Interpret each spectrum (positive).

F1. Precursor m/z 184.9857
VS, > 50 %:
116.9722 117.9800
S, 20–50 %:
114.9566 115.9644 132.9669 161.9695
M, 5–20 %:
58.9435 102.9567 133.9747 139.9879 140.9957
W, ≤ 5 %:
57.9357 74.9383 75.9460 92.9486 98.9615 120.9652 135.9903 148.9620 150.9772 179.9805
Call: Reads as inorganic or metal-containing ion. Elutes at 359 s.

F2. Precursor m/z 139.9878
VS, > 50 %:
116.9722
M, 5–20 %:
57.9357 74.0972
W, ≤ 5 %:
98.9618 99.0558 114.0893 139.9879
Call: Reads as inorganic or metal-containing ion. This scan alone may not settle the call. Elutes at 359 s.

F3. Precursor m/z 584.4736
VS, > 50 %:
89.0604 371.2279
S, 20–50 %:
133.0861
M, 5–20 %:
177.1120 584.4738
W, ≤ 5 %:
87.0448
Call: Tentatively CCCCCCCCCCCCCCOCCOCCOCCOCCOCCOCCOCCOCCO or a related isomer (C30H62O9, [M+NH4]+). Elutes at 360 s.
Peak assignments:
  87.0448 C4H7O2+
  89.0604 C4H9O2+
  133.0861 C6H13O3+
  177.1120 C8H17O4+
  371.2279 C16H35O9+
  584.4738 C30H66NO9+ (precursor)
Structure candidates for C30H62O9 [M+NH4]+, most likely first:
  CCCCCCCCCCCCCCOCCOCCOCCOCCOCCOCCOCCOCCO (60%)
  something else (40%)

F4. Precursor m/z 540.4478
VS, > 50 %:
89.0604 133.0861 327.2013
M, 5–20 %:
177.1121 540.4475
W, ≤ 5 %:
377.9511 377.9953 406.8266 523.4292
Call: Tentatively CCCCCCCCCCCCCCOCCOCCOCCOCCOCCOCCOCCO or a related isomer (C28H58O8, [M+NH4]+). Likely class: Organooxygen compounds. Elutes at 360 s.
Structure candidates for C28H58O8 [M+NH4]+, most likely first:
  CCCCCCCCCCCCCCOCCOCCOCCOCCOCCOCCOCCO (61%)
  something else (39%)

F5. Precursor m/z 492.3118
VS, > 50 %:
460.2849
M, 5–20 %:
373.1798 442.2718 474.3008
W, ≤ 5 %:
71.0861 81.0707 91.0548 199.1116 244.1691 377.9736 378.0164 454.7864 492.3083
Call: Best ion formula, uncertain: C31H42NO4+. Elutes at 361 s.
Peak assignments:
  460.2849 C30H38NO3+ (loss of CH4O)
  474.3008 C31H40NO3+ (loss of H2O)
  492.3083 C31H42NO4+ (precursor)

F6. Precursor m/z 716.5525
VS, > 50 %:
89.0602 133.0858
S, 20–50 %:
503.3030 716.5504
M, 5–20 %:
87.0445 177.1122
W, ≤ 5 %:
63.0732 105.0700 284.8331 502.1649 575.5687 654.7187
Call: Ion C36H78NO12+, likely [M+NH4]+ of C36H74O12; structure open. Elutes at 361 s.
Peak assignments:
  87.0445 C4H7O2+
  89.0602 C4H9O2+
  105.0700 C8H9+
  133.0858 C6H13O3+
  177.1122 C8H17O4+
  716.5504 C36H78NO12+ (precursor)
Structure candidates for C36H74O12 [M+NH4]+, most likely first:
  CCCCCCCCCCCCCCOCCOCCOCCOCCOCCOCCOCCOCCOCCOCCOCCO (46%)
  something else (54%)

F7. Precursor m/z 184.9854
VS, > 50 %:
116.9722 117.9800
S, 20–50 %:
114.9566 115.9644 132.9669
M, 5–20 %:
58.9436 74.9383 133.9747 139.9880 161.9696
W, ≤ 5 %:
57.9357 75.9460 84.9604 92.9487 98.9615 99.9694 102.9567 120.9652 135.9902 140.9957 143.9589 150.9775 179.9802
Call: Reads as inorganic or metal-containing ion. Elutes at 361 s.

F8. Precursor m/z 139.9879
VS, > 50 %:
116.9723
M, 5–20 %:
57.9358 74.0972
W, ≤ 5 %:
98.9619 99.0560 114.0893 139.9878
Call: Reads as inorganic or metal-containing ion. This scan alone may not settle the call. Elutes at 362 s.

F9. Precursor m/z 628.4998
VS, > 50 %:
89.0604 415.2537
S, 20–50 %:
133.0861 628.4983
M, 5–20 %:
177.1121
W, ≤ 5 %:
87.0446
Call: Tentatively CCCCCCCCCCCCCCOCCOCCOCCOCCOCCOCCOCCOCCOCCO or a related isomer (C32H66O10, [M+NH4]+). Likely class: Organooxygen compounds. Elutes at 362 s.
Peak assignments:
  87.0446 C4H7O2+
  89.0604 C4H9O2+
  133.0861 C6H13O3+
  177.1121 C8H17O4+
  415.2537 C18H39O10+
  628.4983 C32H70NO10+ (precursor)
Structure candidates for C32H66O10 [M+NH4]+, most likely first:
  CCCCCCCCCCCCCCOCCOCCOCCOCCOCCOCCOCCOCCOCCO (65%)
  something else (35%)

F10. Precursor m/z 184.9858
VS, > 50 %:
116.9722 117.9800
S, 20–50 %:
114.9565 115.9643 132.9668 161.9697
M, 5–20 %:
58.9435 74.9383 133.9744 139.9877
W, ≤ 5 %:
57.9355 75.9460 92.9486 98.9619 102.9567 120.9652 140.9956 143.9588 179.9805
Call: Reads as inorganic or metal-containing ion. Elutes at 364 s.

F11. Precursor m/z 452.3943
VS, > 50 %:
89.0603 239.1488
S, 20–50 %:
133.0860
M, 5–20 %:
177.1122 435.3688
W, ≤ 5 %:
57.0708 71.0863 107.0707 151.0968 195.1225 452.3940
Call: [M+NH4]+ of C24H50O6; probably CCCCCCCCCCCCCCOCCOCCOCCOCCOCCO or a near isomer. Elutes at 364 s.
Peak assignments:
  435.3688 C24H51O6+ (loss of NH3)
  452.3940 C24H54NO6+ (precursor)
Structure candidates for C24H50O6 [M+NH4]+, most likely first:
  CCCCCCCCCCCCCCOCCOCCOCCOCCOCCO (75%)
  something else (25%)

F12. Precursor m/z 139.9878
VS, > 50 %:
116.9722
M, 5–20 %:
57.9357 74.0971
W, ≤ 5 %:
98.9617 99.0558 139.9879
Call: Reads as inorganic or metal-containing ion. This scan alone may not settle the call. Elutes at 364 s.

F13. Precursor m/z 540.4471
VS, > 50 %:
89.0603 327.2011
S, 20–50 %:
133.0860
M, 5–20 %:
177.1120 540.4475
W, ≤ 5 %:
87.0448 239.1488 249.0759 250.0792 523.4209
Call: Tentatively CCCCCCCCCCCCCCOCCOCCOCCOCCOCCOCCOCCO or a related isomer (C28H58O8, [M+NH4]+). Elutes at 365 s.
Peak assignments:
  523.4209 C28H59O8+ (loss of NH3)
  540.4475 C28H62NO8+ (precursor)
Structure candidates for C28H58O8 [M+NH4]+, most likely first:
  CCCCCCCCCCCCCCOCCOCCOCCOCCOCCOCCOCCO (61%)
  something else (39%)

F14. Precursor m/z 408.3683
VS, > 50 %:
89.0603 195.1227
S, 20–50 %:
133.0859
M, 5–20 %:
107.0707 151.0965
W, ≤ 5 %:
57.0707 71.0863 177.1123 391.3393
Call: Tentatively 2-[2-[2-(2-tetradecoxyethoxy)ethoxy]ethoxy]ethanol, CCCCCCCCCCCCCCOCCOCCOCCOCCO or a related isomer (C22H46O5, [M+NH4]+). Elutes at 365 s.
Peak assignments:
  107.0707 C4H11O3+
  151.0965 C6H15O4+
  195.1227 C8H19O5+
Structure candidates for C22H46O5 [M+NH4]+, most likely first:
  2-[2-[2-(2-tetradecoxyethoxy)ethoxy]ethoxy]ethanol, CCCCCCCCCCCCCCOCCOCCOCCOCCO (65%)
  something else (35%)

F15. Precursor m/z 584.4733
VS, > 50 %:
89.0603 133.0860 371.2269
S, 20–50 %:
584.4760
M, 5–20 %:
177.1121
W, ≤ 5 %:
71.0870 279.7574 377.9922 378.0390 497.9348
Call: Tentatively CCCCCCCCCCCCCCOCCOCCOCCOCCOCCOCCOCCOCCO or a related isomer (C30H62O9, [M+NH4]+). Elutes at 365 s.
Peak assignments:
  89.0603 C4H9O2+
  133.0860 C6H13O3+
  177.1121 C8H17O4+
  584.4760 C30H66NO9+ (precursor)
Structure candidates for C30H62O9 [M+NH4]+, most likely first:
  CCCCCCCCCCCCCCOCCOCCOCCOCCOCCOCCOCCOCCO (60%)
  something else (40%)

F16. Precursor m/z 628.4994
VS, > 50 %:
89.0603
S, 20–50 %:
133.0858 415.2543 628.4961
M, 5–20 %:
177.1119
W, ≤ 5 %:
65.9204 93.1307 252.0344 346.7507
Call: Tentatively CCCCCCCCCCCCCCOCCOCCOCCOCCOCCOCCOCCOCCOCCO or a related isomer (C32H66O10, [M+NH4]+). Elutes at 365 s.
Peak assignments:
  89.0603 C4H9O2+
  133.0858 C6H13O3+
  177.1119 C8H17O4+
  415.2543 C18H39O10+
  628.4961 C32H70NO10+ (precursor)
Structure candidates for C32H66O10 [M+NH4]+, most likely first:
  CCCCCCCCCCCCCCOCCOCCOCCOCCOCCOCCOCCOCCOCCO (65%)
  something else (35%)

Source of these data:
Organism: Secamone ligustrifolia
Acquired on: Q Exactive
Extract: ethyl acetate (100%)
Method: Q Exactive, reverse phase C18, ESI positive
Material: leaves
Study: sdiv ecometabolomics toydataset
Tags: ecometabolomics
Accession: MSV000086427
